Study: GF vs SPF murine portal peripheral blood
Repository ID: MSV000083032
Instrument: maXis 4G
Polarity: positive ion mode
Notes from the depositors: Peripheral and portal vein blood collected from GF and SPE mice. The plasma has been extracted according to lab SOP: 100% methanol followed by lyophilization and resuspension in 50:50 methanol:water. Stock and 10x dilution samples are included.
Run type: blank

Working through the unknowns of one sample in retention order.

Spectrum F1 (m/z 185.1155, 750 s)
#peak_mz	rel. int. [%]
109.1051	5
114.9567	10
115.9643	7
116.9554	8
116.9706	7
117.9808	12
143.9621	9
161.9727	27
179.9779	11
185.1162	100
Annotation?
Likely inorganic or metal-containing ion. This scan alone may not settle the call. Confidence 0.78.

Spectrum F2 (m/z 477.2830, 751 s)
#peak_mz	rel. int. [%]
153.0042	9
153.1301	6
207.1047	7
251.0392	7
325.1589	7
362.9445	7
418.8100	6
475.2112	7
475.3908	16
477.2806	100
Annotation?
No formula scored well. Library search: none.

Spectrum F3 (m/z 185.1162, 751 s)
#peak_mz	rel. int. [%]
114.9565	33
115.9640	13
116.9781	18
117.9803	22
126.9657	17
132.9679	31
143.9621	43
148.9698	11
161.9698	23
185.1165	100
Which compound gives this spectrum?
Likely inorganic or metal-containing ion. This scan alone may not settle the call. Confidence 0.74.

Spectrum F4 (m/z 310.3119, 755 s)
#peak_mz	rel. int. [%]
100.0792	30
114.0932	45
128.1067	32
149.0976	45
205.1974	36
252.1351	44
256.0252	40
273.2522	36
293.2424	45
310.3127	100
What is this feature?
Ion formula probably C20H40NO+. This scan alone may not settle the call. Some main peaks are unassigned, so the spectrum may be mixed.

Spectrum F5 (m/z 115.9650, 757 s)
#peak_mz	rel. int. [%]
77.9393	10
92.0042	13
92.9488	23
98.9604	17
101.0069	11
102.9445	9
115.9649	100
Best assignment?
Likely inorganic or metal-containing ion. Confidence 0.65.

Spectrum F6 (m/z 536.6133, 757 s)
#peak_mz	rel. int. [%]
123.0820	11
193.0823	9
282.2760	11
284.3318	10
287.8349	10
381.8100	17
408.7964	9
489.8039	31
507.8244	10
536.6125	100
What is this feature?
Ion formula probably C37H78N+.

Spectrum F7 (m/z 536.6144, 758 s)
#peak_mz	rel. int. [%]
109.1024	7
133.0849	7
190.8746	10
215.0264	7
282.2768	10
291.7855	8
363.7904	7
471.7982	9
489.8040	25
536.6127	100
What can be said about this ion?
No formula scored well. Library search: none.

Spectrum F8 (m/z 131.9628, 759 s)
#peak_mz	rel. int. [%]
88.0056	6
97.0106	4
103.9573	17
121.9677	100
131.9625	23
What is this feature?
Likely inorganic or metal-containing ion. Confidence 0.80.

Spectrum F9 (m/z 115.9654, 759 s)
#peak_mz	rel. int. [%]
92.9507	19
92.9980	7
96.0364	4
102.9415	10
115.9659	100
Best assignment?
Likely inorganic or metal-containing ion. Confidence 0.65.

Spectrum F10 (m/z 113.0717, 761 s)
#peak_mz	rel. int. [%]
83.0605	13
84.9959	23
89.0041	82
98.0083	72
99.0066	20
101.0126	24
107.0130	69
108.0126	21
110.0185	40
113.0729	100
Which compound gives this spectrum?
Losses from the precursor: CH2O to 83.0605. No formula scored well. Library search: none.

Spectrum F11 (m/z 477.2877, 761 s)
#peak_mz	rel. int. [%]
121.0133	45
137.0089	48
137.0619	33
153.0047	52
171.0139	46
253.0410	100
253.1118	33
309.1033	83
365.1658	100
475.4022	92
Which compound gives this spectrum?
No formula scored well. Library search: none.

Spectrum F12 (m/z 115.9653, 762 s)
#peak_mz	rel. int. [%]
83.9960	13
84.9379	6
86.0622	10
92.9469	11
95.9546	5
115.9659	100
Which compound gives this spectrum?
Likely inorganic or metal-containing ion. This scan alone may not settle the call. Confidence 0.53.

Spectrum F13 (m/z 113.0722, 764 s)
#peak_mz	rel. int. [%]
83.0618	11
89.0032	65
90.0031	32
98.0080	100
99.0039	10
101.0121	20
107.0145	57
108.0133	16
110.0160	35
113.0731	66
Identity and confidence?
Losses from the precursor: CH2O to 83.0618. No formula scored well. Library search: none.

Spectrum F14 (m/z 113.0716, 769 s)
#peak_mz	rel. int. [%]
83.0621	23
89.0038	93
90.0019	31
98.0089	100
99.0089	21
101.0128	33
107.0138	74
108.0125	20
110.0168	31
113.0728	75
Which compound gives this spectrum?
Losses from the precursor: CH2O to 83.0621. No formula scored well. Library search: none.

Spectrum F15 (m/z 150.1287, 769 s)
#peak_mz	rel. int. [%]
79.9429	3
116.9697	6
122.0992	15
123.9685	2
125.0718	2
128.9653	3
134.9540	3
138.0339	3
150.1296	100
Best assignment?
Losses from the precursor: C2H4 to 122.0992. No formula scored well. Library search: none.

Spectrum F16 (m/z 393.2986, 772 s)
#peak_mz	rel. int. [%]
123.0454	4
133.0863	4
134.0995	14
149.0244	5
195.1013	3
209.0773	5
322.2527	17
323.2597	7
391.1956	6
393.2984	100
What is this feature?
No formula scored well. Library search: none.

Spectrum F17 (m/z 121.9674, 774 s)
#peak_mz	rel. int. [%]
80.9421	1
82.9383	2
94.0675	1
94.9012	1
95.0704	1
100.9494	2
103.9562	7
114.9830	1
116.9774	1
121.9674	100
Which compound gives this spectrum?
Likely inorganic or metal-containing ion. Confidence 0.65.

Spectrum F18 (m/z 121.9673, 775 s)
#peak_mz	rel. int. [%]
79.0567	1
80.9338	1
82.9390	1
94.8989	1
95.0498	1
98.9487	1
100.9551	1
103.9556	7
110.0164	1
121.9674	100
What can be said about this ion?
Likely inorganic or metal-containing ion. Confidence 0.65.

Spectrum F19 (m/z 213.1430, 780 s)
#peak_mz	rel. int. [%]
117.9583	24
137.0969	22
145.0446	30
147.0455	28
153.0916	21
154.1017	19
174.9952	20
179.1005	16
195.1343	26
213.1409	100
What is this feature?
Losses from the precursor: H2O to 195.1343. No formula scored well. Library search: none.

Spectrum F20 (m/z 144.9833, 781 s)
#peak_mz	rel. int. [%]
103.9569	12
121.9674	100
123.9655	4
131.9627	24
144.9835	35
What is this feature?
Ion formula probably C5H2N2NaS+. This spectrum alone may not be enough to confirm it. Some main peaks are unassigned, so the spectrum may be mixed.

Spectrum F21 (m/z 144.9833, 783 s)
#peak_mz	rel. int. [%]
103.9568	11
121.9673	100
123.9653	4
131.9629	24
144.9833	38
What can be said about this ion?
Ion formula probably C5H2N2NaS+. This spectrum alone may not be enough to confirm it. Some main peaks are unassigned, so the spectrum may be mixed.

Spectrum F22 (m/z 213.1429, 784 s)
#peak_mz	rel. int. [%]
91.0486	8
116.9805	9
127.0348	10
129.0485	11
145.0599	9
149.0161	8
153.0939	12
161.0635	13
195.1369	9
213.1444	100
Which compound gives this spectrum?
No formula scored well. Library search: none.

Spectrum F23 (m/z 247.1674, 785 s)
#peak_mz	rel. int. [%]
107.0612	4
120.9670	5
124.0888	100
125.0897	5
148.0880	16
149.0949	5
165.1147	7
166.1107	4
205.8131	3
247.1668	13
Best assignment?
The ion is C12H19N6+. This scan alone may not settle the call. Some main peaks are unassigned, so the spectrum may be mixed.

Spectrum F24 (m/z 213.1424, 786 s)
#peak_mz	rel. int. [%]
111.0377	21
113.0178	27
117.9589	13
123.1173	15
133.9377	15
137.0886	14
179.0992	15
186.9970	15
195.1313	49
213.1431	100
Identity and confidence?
No formula scored well. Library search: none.

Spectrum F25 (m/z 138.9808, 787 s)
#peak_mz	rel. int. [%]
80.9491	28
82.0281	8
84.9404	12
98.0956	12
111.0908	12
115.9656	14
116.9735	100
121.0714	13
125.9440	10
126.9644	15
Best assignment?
Likely inorganic or metal-containing ion. Confidence 0.80.

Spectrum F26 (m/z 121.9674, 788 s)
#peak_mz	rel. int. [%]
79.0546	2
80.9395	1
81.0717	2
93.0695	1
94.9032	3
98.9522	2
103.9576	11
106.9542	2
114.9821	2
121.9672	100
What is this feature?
Likely inorganic or metal-containing ion. Confidence 0.65.

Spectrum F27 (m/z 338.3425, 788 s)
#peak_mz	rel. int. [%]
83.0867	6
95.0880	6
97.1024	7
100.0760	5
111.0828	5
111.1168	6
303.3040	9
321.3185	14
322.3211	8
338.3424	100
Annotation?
Probably FA 22:1 amide, C22H43NO, as [M+H]+.

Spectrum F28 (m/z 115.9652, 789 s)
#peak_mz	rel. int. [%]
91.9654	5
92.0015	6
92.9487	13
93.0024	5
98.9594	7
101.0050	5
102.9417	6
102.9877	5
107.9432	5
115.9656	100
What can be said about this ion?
Likely inorganic or metal-containing ion. Confidence 0.65.

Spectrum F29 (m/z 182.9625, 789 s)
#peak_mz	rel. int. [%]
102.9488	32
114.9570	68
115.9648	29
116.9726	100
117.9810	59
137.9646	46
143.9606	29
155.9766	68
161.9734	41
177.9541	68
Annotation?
Likely inorganic or metal-containing ion. Confidence 0.65.

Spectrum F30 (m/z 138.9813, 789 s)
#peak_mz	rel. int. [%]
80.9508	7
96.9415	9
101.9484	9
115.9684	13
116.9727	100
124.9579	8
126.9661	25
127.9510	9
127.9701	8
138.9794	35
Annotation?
Likely inorganic or metal-containing ion. Confidence 0.80.

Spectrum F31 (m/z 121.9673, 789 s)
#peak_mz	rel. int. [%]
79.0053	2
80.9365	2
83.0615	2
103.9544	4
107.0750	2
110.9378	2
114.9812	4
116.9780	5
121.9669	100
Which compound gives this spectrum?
Likely inorganic or metal-containing ion. Confidence 0.65.

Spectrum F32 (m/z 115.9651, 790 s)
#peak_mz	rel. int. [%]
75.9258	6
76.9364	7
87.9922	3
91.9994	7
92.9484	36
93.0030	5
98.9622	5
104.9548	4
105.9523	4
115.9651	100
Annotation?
Likely inorganic or metal-containing ion. Confidence 0.80.

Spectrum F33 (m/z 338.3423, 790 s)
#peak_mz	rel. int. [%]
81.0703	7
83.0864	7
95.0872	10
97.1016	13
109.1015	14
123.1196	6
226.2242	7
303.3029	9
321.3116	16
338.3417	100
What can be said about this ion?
The ion is C22H44NO+.

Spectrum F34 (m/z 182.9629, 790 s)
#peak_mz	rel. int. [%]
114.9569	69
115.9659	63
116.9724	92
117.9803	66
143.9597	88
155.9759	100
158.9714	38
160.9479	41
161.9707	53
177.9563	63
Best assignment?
Likely inorganic or metal-containing ion. Confidence 0.80.
